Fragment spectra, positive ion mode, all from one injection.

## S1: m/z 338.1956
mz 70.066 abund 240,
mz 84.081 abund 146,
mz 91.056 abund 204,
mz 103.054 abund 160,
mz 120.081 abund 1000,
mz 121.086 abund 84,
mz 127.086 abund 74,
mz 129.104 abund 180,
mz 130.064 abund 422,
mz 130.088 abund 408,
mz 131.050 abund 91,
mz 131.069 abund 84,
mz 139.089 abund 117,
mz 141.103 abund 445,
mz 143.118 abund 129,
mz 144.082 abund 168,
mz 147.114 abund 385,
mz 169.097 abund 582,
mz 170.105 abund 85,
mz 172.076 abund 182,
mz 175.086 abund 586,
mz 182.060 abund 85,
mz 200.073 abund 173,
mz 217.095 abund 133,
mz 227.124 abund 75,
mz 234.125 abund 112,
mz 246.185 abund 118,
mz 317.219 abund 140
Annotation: Low-mass fragments fit 144.082 C10H10N+, 130.088 C6H12NO2+, 129.104 C6H13N2O+, 120.081 C8H10N+, 103.054 C8H7+, 91.056 C7H7+, 84.081 C5H10N+, 70.066 C4H8N+. Commonly read as 120.081 (phenylalanine immonium), 91.056 (benzyl or tropylium), 70.066 (proline immonium), though other structures fit. RT = 2.9 min

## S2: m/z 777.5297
mz 325.254 abund 413 = C23H33O+,
mz 326.256 abund 102,
mz 335.238 abund 70 = C24H31O+,
mz 353.246 abund 169,
mz 354.250 abund 44,
mz 355.259 abund 46,
mz 371.258 abund 1000 = C24H35O3+,
mz 372.261 abund 294,
mz 373.269 abund 46,
mz 387.216 abund 46 = C30H27+,
mz 389.268 abund 139,
mz 390.275 abund 34,
mz 437.194 abund 44
Annotation: Ion formula C48H73O8+; adduct and structure open. This scan alone may not settle the call. RT = 5.9 min

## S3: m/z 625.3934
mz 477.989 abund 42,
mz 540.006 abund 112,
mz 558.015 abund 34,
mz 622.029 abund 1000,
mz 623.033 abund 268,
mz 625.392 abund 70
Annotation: Tentative composition C34H57O10+. This spectrum alone may not be enough to confirm it. Much of the strong signal is not assigned to this ion. RT = 6.8 min

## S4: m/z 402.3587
mz 85.029 abund 50 = C4H5O2+,
mz 109.102 abund 58 = C8H13+,
mz 147.120 abund 55,
mz 283.265 abund 1000 = C18H35O2+,
mz 284.266 abund 159,
mz 311.293 abund 132,
mz 367.301 abund 78,
mz 402.355 abund 71 = precursor
Annotation: [M]+ of C23H48NO4; a weak lead is 2-hexadecanoyloxyethyl-bis(2-hydroxyethyl)-methylazanium, CCCCCCCCCCCCCCCC(=O)OCC[N+](C)(CCO)CCO or something close to it. RT = 6.8 min.
Ranked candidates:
2-hexadecanoyloxyethyl-bis(2-hydroxyethyl)-methylazanium, CCCCCCCCCCCCCCCC(=O)OCC[N+](C)(CCO)CCO as [M]+ (68%)
2-[2-[2-(methylamino)ethoxy]ethoxy]ethyl hexadecanoate, CCCCCCCCCCCCCCCC(=O)OCCOCCOCCNC as [M+H]+ (5%)
none of these (27%)

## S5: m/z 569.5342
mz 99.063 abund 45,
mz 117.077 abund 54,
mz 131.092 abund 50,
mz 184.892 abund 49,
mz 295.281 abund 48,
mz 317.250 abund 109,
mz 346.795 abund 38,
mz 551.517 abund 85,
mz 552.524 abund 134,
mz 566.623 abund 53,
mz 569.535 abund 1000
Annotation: Tentative composition C39H69O2+. This scan alone may not settle the call. RT = 8.5 min

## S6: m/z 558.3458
mz 126.025 abund 101,
mz 145.102 abund 67 = C11H13+,
mz 147.117 abund 73 = C11H15+,
mz 157.102 abund 77 = C12H13+,
mz 159.117 abund 202 = C12H15+,
mz 171.117 abund 65 = C13H15+,
mz 199.149 abund 77 = C15H19+,
mz 208.063 abund 63 = C10H10NO4+,
mz 213.164 abund 97 = C16H21+,
mz 241.198 abund 54 = C15H29S+,
mz 250.110 abund 130 = C13H16NO4+,
mz 253.195 abund 184 = C19H25+,
mz 255.209 abund 145,
mz 281.227 abund 63 = C21H29+,
mz 351.311 abund 52 = C23H43S+,
mz 379.300 abund 330 = C27H39O+,
mz 380.306 abund 136,
mz 396.220 abund 67,
mz 502.302 abund 88,
mz 504.313 abund 1000,
mz 505.317 abund 433,
mz 506.316 abund 143,
mz 522.321 abund 61
Annotation: Ion C29H52NO7S+, likely [M+H]+ of C29H51NO7S; structure open. Class: Steroids and steroid derivatives. RT = 5.3 min.
Ranked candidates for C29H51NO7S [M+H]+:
CC(CCCC(C)C1CCC2C3C(O)CC4CC(O)CCC4(C)C3CC(O)C12C)C(=O)NCCS(=O)(=O)O (44%)
none of these (56%)

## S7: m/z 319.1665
mz 106.066 abund 191 = C7H8N+,
mz 124.077 abund 93 = C7H10NO+,
mz 132.083 abund 91,
mz 134.060 abund 180 = C8H8NO+,
mz 135.070 abund 94,
mz 136.073 abund 68,
mz 148.077 abund 1000 = C9H10NO+,
mz 149.079 abund 129,
mz 150.093 abund 44 = C9H12NO+,
mz 166.087 abund 774 = C9H12NO2+,
mz 167.089 abund 107,
mz 176.072 abund 238 = C10H10NO2+,
mz 194.082 abund 549 = C10H12NO3+,
mz 195.085 abund 61,
mz 231.148 abund 51,
mz 259.145 abund 65 = C15H19N2O2+,
mz 273.162 abund 90 = C16H21N2O2+
Annotation: Ion C17H23N2O4+, likely [M+H]+ of C17H22N2O4; structure open. RT = 4.0 min

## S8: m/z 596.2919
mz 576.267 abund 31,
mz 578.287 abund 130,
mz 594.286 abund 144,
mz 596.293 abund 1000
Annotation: Tentative composition C26H46NO14+. This scan alone may not settle the call. RT = 5.2 min

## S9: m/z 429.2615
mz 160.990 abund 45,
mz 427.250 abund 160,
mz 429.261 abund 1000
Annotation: Tentative composition C24H38NaO5+. This scan alone may not settle the call. RT = 5.2 min

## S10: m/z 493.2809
mz 98.098 abund 41 = C6H12N+,
mz 112.112 abund 39 = C7H14N+,
mz 119.051 abund 65,
mz 120.057 abund 118 = C6H6N3+,
mz 129.138 abund 49 = C7H17N2+,
mz 155.118 abund 345 = C8H15N2O+,
mz 156.124 abund 38,
mz 169.135 abund 35,
mz 212.181 abund 70,
mz 214.195 abund 64,
mz 223.077 abund 29,
mz 229.202 abund 151 = C11H25N4O+,
mz 230.207 abund 42,
mz 247.072 abund 35,
mz 251.071 abund 292 = C16H11O3+,
mz 252.074 abund 66,
mz 265.086 abund 873,
mz 266.091 abund 298,
mz 269.083 abund 38,
mz 322.145 abund 34,
mz 366.173 abund 35 = C22H24NO4+,
mz 419.197 abund 39 = C25H27N2O4+,
mz 450.238 abund 87 = C26H32N3O4+,
mz 451.231 abund 34,
mz 464.254 abund 136 = C27H34N3O4+,
mz 465.261 abund 42,
mz 476.251 abund 34,
mz 493.281 abund 1000 = precursor
Annotation: [M+H]+ of C28H36N4O4; a weak lead is O=C1C2c3cc(ccc3OC2c2ccc(O)cc2)C2CC(O)=NCCCN1CCCCNCCCN2 or something close to it. RT = 3.2 min.
Ranked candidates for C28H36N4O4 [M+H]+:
O=C1C2c3cc(ccc3OC2c2ccc(O)cc2)C2CC(O)=NCCCN1CCCCNCCCN2 (35%)
O=C1CC2NCCCNCCCCN(CCCN1)C(=O)C=Cc1ccc(O)c(c1)Oc1ccc2cc1 (12%)
O=C1CC2NCCCNCCCCN(CCCN1)C(=O)C1c3c(cccc32)OC1c1ccc(O)cc1 (11%)
O=C1CC2NCCCCNCCCN(CCCN1)C(=O)C1c3cc2ccc3OC1c1ccc(O)cc1 (6%)
none of these (36%)

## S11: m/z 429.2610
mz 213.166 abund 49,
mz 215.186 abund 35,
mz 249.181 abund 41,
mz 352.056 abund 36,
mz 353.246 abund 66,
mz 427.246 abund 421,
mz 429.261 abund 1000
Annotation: Ion formula C24H38NaO5+; adduct and structure open. This scan alone may not settle the call. RT = 5.0 min

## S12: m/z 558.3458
mz 97.101 abund 48 = C7H13+,
mz 107.088 abund 56,
mz 121.105 abund 61,
mz 126.022 abund 148 = C2H8NO3S+,
mz 131.085 abund 54 = C10H11+,
mz 145.101 abund 94 = C11H13+,
mz 159.117 abund 141 = C12H15+,
mz 161.133 abund 60 = C12H17+,
mz 171.114 abund 49,
mz 173.136 abund 84 = C10H21S+,
mz 199.149 abund 84 = C15H19+,
mz 213.166 abund 74 = C16H21+,
mz 215.179 abund 100,
mz 227.184 abund 82 = C14H27S+,
mz 241.195 abund 65 = C18H25+,
mz 242.200 abund 52,
mz 250.117 abund 73,
mz 253.194 abund 133,
mz 254.197 abund 52,
mz 255.212 abund 88 = C19H27+,
mz 281.225 abund 53,
mz 290.139 abund 72 = C16H20NO4+,
mz 379.298 abund 298,
mz 380.305 abund 111 = C19H42NO6+,
mz 502.311 abund 49,
mz 504.314 abund 1000,
mz 505.316 abund 320,
mz 506.320 abund 103
Annotation: Ion C29H52NO7S+, likely [M+H]+ of C29H51NO7S; structure open. Class: Steroids and steroid derivatives. RT = 5.2 min.
Ranked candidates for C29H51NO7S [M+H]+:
CC(CCCC(C)C1CCC2C3C(O)CC4CC(O)CCC4(C)C3CC(O)C12C)C(=O)NCCS(=O)(=O)O (44%)
none of these (56%)

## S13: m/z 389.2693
mz 95.086 abund 199 = C7H11+,
mz 123.080 abund 207 = C8H11O+,
mz 133.102 abund 297 = C10H13+,
mz 143.085 abund 300 = C11H11+,
mz 145.102 abund 345 = C11H13+,
mz 147.117 abund 221 = C11H15+,
mz 157.102 abund 354 = C12H13+,
mz 159.118 abund 216 = C12H15+,
mz 169.101 abund 306 = C13H13+,
mz 175.113 abund 305 = C12H15O+,
mz 183.118 abund 307 = C14H15+,
mz 185.133 abund 280 = C14H17+,
mz 197.132 abund 318 = C15H17+,
mz 199.148 abund 215,
mz 209.131 abund 282,
mz 225.163 abund 300 = C17H21+,
mz 227.144 abund 384 = C16H19O+,
mz 235.149 abund 238,
mz 243.138 abund 252 = C16H19O2+,
mz 245.156 abund 252 = C16H21O2+,
mz 253.159 abund 235,
mz 293.191 abund 194 = C21H25O+,
mz 317.228 abund 380 = C24H29+,
mz 335.236 abund 945,
mz 351.234 abund 210,
mz 353.248 abund 1000 = C24H33O2+,
mz 354.252 abund 316,
mz 371.258 abund 318 = C24H35O3+
Annotation: [M+H-H2O]+ of C24H38O5, probably 7-Ketodeoxycholic acid, CC(CCC(=O)O)C1CCC2C3C(=O)CC4CC(O)CCC4(C)C3CC(O)C12C. RT = 5.0 min.
Ranked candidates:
7-Ketodeoxycholic acid, CC(CCC(=O)O)C1CCC2C3C(=O)CC4CC(O)CCC4(C)C3CC(O)C12C as [M+H-H2O]+ (73%)
9(11),(5beta)-Cholenic acid-3alpha-ol-12-one, CC(CCC(=O)O)C1CCC2C3CCC4CC(O)CCC4(C)C3=CC(=O)C12C as [M+H]+ (4%)
none of these (23%)

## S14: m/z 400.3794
mz 311.295 abund 1000 = C20H39O2+,
mz 312.301 abund 240,
mz 313.306 abund 41,
mz 400.381 abund 102 = precursor
Annotation: Tentative composition C24H50NO3+. RT = 7.6 min.
Ranked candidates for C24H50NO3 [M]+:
2-hydroxyethyl-dimethyl-(2-octadecanoyloxyethyl)azanium, CCCCCCCCCCCCCCCCCC(=O)OCC[N+](C)(C)CCO (42%)
none of these (58%)

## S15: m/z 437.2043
mz 116.071 abund 177 = C5H10NO2+,
mz 122.062 abund 55,
mz 161.072 abund 68 = C9H9N2O+,
mz 167.079 abund 72,
mz 195.077 abund 1000 = C9H11N2O3+,
mz 196.079 abund 95,
mz 223.073 abund 965 = C10H11N2O4+,
mz 224.073 abund 212,
mz 294.147 abund 84 = C14H20N3O4+,
mz 322.144 abund 32
Annotation: Tentative composition C20H29N4O7+. RT = 2.8 min

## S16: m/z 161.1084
mz 84.960 abund 34,
mz 91.055 abund 68 = C7H7+,
mz 103.055 abund 32,
mz 115.055 abund 274 = C9H7+,
mz 117.069 abund 139,
mz 127.056 abund 54,
mz 128.052 abund 31,
mz 143.073 abund 384 = C10H9N+•,
mz 144.081 abund 1000 = C10H10N+,
mz 145.065 abund 37,
mz 145.085 abund 94,
mz 155.062 abund 135
Annotation: [M+H]+ of C10H12N2, probably Tryptamine, NCCc1c[nH]c2ccccc12. RT = 1.7 min.
Ranked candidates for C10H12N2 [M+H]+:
Tryptamine, NCCc1c[nH]c2ccccc12 (83%)
none of these (17%)

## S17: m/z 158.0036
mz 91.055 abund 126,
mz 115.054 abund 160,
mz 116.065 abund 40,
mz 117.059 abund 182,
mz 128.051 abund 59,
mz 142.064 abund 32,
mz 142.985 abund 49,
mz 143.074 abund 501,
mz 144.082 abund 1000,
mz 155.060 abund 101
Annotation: Unknown. RT = 1.8 min

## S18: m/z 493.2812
mz 100.078 abund 35,
mz 119.048 abund 66 = C6H5N3+•,
mz 129.140 abund 40 = C7H17N2+,
mz 155.120 abund 268 = C8H15N2O+,
mz 156.124 abund 40,
mz 212.179 abund 42,
mz 214.195 abund 30,
mz 229.201 abund 167,
mz 230.208 abund 80,
mz 237.129 abund 30 = C17H17O+,
mz 251.071 abund 171 = C16H11O3+,
mz 253.083 abund 39,
mz 265.087 abund 469 = C17H13O3+,
mz 266.089 abund 82,
mz 269.079 abund 33,
mz 280.103 abund 39,
mz 291.132 abund 32,
mz 322.142 abund 84 = C18H18N4O2+•,
mz 348.163 abund 31,
mz 393.217 abund 40 = C24H29N2O3+,
mz 419.202 abund 40,
mz 420.205 abund 43,
mz 450.238 abund 49 = C26H32N3O4+,
mz 464.262 abund 121,
mz 466.244 abund 38,
mz 476.255 abund 115 = C28H34N3O4+,
mz 493.281 abund 1000 = precursor
Annotation: [M+H]+ of C28H36N4O4; a weak lead is O=C1C2c3cc(ccc3OC2c2ccc(O)cc2)C2CC(O)=NCCCN1CCCCNCCCN2 or something close to it. RT = 3.1 min.
Ranked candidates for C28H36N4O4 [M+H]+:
O=C1C2c3cc(ccc3OC2c2ccc(O)cc2)C2CC(O)=NCCCN1CCCCNCCCN2 (35%)
O=C1CC2NCCCNCCCCN(CCCN1)C(=O)C=Cc1ccc(O)c(c1)Oc1ccc2cc1 (12%)
O=C1CC2NCCCNCCCCN(CCCN1)C(=O)C1c3c(cccc32)OC1c1ccc(O)cc1 (11%)
O=C1CC2NCCCCNCCCN(CCCN1)C(=O)C1c3cc2ccc3OC1c1ccc(O)cc1 (6%)
none of these (36%)

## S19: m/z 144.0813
mz 84.960 abund 89,
mz 89.039 abund 93 = C7H5+,
mz 90.047 abund 40,
mz 91.056 abund 373 = C7H7+,
mz 103.054 abund 72 = C8H7+,
mz 115.055 abund 585 = C9H7+,
mz 116.053 abund 110,
mz 117.060 abund 608,
mz 118.064 abund 74,
mz 127.054 abund 81,
mz 128.051 abund 187 = C9H6N+,
mz 129.054 abund 80,
mz 142.066 abund 214,
mz 144.081 abund 1000 = precursor
Annotation: Ion formula C10H10N+; adduct and structure open. Class: Indoles and derivatives. RT = 1.7 min

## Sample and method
Organism: Acinonyx jubatus
MS platform: maXis
Preparation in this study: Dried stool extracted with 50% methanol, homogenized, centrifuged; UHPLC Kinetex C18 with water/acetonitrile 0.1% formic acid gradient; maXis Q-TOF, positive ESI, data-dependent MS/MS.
Health: healthy
Material: feces
Treatment: pre-transition diet
Title: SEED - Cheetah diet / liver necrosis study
